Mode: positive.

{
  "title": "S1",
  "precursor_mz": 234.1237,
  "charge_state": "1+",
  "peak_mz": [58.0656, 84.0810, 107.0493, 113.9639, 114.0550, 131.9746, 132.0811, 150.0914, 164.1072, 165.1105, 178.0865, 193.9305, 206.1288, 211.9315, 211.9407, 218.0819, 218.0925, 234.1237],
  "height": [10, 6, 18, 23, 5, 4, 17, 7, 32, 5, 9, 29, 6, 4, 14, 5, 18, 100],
  "ann": ["C3H8N+", "C5H10N+", "C7H7O+", "", "C5H8NO2+", "", "C9H10N+", "C9H12NO+", "C10H14NO+", "", "C10H12NO2+", "", "C11H16N3O+", "", "", "", "C11H12N3O2+", "C12H16N3O2+ (precursor)"]
}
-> Tentative composition C12H16N3O2+. This spectrum alone may not be enough to confirm it. Confidence 0.84. Eluted at 1.1 min.

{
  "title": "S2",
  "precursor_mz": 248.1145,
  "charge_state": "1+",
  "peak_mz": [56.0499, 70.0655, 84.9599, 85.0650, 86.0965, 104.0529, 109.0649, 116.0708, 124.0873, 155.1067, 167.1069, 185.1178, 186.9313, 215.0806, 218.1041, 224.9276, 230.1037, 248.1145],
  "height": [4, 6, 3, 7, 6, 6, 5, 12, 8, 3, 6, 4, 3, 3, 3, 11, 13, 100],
  "ann": ["C3H6N+", "C4H8N+", "", "C5H9O+", "", "", "C7H9O+", "C5H10NO2+", "C6H10N3+", "", "", "", "", "C10H9N5O+•", "C10H12N5O+", "", "C11H12N5O+", "C11H14N5O2+ (precursor)"]
}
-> C11H14N5O2+; most likely C11H13N5O2 as [M+H]+. No structure assigned. A better scan would help confirm this. Confidence 0.80. Eluted at 0.8 min.

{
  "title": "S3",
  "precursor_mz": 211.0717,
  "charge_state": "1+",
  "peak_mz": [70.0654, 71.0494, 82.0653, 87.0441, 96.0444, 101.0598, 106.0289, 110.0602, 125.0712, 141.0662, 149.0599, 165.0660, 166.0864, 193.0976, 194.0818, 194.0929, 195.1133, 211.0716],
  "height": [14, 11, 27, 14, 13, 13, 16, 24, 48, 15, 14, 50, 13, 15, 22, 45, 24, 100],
  "ann": ["C4H8N+", "C4H7O+", "C5H8N+", "C4H7O2+", "C5H6NO+", "C5H9O2+", "C6H4NO+", "C6H8NO+", "C6H9N2O+", "C6H9N2O2+", "", "C8H9N2O2+", "", "", "", "", "", "C9H11N2O4+ (precursor)"]
}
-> C9H11N2O4+; most likely C9H10N2O4 as [M+H]+. No structure assigned. Confidence 0.73. Eluted at 0.3 min.

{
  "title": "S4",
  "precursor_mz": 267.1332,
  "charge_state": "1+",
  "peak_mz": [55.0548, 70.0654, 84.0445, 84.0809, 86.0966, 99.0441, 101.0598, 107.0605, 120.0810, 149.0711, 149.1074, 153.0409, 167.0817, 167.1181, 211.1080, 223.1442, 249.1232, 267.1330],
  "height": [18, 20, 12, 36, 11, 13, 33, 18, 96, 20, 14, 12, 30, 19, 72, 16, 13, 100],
  "ann": ["C4H7+", "C4H8N+", "C4H6NO+", "C5H10N+", "C5H12N+", "C5H7O2+", "C5H9O2+", "C6H7N2+", "C8H10N+", "C8H9N2O+", "C9H13N2+", "", "C8H11N2O2+", "C9H15N2O+", "C10H15N2O3+", "C12H19N2O2+", "C13H17N2O3+", "C13H19N2O4+ (precursor)"]
}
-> C13H19N2O4+; most likely C13H18N2O4 as [M+H]+. No structure assigned. A better scan would help confirm this. Confidence 0.75. Eluted at 0.5 min.

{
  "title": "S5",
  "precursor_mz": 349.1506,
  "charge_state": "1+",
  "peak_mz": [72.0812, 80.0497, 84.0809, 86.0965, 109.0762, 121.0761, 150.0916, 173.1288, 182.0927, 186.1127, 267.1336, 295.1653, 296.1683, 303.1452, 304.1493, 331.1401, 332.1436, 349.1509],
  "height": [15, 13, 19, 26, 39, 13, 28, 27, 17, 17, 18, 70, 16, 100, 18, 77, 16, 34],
  "ann": ["C4H10N+", "C5H6N+", "C5H10N+", "C5H12N+", "C6H9N2+", "C7H9N2+", "C9H12NO+", "C8H17N2O2+", "C8H12N3O2+", "C9H16NO3+", "C13H19N2O4+", "", "", "C15H19N4O3+", "", "C16H19N4O4+", "", "C16H21N4O5+ (precursor)"]
}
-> Tentative composition C16H21N4O5+. Confidence 0.54. Eluted at 0.5 min.

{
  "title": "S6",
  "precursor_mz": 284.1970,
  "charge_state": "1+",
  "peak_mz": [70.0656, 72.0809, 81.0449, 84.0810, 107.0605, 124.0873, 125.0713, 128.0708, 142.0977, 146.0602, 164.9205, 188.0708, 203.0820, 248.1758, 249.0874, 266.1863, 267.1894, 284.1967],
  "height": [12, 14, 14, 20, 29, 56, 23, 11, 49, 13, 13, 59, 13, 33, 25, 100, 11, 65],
  "ann": ["C4H8N+", "C4H10N+", "C4H5N2+", "C5H10N+", "C6H7N2+", "C6H10N3+", "C6H9N2O+", "C6H10NO2+", "C6H12N3O+", "C9H8NO+", "", "", "", "C14H22N3O+", "", "C14H24N3O2+", "", "C14H26N3O3+ (precursor)"]
}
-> C14H26N3O3+; most likely C14H25N3O3 as [M+H]+. No structure assigned. Confidence 0.78. Eluted at 0.8 min.

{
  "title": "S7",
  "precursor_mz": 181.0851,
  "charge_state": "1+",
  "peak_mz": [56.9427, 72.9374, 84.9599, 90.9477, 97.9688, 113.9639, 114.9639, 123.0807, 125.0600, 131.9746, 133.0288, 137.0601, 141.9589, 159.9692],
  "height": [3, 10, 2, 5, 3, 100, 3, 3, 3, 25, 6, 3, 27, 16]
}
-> Likely inorganic or metal-containing ion. Confidence 0.80. Eluted at 1.5 min.

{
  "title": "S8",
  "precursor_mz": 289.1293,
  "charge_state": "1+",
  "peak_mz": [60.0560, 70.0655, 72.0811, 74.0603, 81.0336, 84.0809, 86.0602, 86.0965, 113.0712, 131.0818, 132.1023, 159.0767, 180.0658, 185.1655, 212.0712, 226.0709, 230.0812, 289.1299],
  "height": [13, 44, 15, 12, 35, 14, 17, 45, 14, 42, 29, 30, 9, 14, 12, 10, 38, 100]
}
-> Formula candidates: C14H17N4O3+ (score 0.66, explains 86%). Top candidate: [M+H]+ of C14H16N4O3. Under C14H17N4O3+: main product ions: 230.0812 C13H12NO3+, 212.0712 C13H10NO2+, 180.0658 C9H10NO3+, 159.0767 C6H11N2O3+, 131.0818 C5H11N2O2+, 113.0712 C5H9N2O+, 86.0965 C5H12N+, 86.0602 C4H8NO+, 84.0809 C5H10N+, 81.0336 C5H5O+, 74.0603 C3H8NO+, 72.0811 C4H10N+, 70.0655 C4H8N+. Eluted at 0.7 min.

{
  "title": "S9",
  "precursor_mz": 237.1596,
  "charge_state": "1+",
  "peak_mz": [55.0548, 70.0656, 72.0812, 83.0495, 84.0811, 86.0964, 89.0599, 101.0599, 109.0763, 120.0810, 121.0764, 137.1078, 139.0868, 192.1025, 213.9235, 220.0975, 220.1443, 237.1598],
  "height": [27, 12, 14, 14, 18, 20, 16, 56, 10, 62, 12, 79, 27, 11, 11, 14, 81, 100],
  "ann": ["C4H7+", "C4H8N+", "C4H10N+", "C5H7O+", "C5H10N+", "C5H12N+", "", "C5H9O2+", "C6H9N2+", "C8H10N+", "C7H9N2+", "C8H13N2+", "C7H11N2O+", "C11H14NO2+", "", "", "", "C13H21N2O2+ (precursor)"]
}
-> C13H21N2O2+; most likely C13H20N2O2 as [M+H]+. No structure assigned. Confidence 0.74. Eluted at 0.6 min.

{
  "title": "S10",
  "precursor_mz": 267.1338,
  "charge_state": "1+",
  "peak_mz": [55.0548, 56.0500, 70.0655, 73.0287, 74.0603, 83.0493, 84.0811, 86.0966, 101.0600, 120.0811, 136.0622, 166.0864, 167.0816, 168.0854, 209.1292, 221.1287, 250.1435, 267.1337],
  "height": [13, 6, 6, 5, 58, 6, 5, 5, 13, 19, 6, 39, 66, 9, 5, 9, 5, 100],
  "ann": ["C4H7+", "C3H6N+", "C4H8N+", "C3H5O2+", "C3H8NO+", "C5H7O+", "C5H10N+", "C5H12N+", "C5H9O2+", "C8H10N+", "", "C9H12NO2+", "C8H11N2O2+", "", "C11H17N2O2+", "C12H17N2O2+", "", "C13H19N2O4+ (precursor)"]
}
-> Tentatively H-Thr-Phe-OH, CC(O)C(N)C(=O)NC(Cc1ccccc1)C(=O)O or a related isomer (C13H18N2O4, [M+H]+). Class: Carboxylic acids and derivatives. Confidence 0.65. Eluted at 1.0 min.
Chance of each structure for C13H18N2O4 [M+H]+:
- H-Thr-Phe-OH, CC(O)C(N)C(=O)NC(Cc1ccccc1)C(=O)O, p=0.65
- other, p=0.35

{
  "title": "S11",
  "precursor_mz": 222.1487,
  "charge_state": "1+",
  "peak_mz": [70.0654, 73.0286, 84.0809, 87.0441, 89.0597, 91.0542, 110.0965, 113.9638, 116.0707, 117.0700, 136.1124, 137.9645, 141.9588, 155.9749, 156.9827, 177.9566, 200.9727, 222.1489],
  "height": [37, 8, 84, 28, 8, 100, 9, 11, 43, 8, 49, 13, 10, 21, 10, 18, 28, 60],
  "ann": ["C4H8N+", "C3H5O2+", "C5H10N+", "C4H7O2+", "", "C7H7+", "C7H12N+", "", "C5H10NO2+", "C9H9+", "C9H14N+", "", "", "", "", "", "", "C13H20NO2+ (precursor)"]
}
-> Tentative composition C13H20NO2+. Confidence 0.83. Eluted at 2.1 min.

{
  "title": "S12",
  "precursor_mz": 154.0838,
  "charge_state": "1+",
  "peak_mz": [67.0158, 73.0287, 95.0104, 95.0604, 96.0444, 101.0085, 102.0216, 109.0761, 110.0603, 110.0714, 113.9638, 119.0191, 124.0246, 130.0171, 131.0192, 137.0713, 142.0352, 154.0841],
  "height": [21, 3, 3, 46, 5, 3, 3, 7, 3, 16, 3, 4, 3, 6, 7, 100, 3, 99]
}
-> Ion formula C6H13NNaO2+; adduct and structure open. This ion alone may not settle the call. Eluted at 0.3 min.

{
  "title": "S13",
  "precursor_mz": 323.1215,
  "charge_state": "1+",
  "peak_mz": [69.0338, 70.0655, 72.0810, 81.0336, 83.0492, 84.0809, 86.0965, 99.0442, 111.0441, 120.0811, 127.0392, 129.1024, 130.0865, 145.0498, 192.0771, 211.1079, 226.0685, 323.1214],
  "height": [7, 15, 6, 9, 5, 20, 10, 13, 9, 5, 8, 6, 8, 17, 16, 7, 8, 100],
  "ann": ["C4H5O+", "C4H8N+", "C4H10N+", "C5H5O+", "C5H7O+", "C5H10N+", "C5H12N+", "C5H7O2+", "C6H7O2+", "C8H10N+", "C6H7O3+", "C6H13N2O+", "C6H12NO2+", "C6H9O4+", "", "C10H15N2O3+", "C8H13NNaO5+", "C13H20N2NaO6+ (precursor)"]
}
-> Tentative composition C13H20N2NaO6+. This ion alone may not settle the call. Confidence 0.89. Eluted at 0.5 min.

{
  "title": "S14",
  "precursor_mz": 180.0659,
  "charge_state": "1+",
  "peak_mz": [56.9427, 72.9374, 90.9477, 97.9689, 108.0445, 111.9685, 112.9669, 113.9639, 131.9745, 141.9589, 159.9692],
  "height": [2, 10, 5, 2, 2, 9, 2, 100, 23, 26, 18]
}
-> Likely inorganic or metal-containing ion. Confidence 0.80. Eluted at 1.5 min.

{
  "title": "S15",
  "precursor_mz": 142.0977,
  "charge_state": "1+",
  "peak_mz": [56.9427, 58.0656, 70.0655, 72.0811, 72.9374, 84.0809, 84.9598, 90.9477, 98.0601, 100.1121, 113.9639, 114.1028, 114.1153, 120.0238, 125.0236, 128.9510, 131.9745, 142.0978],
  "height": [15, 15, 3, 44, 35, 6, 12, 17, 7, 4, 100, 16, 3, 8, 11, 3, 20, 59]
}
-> Ion formula C6H12N3O+; adduct and structure open. A better scan would help confirm this. Some main peaks are unassigned, so the spectrum may be mixed. Eluted at 0.4 min.
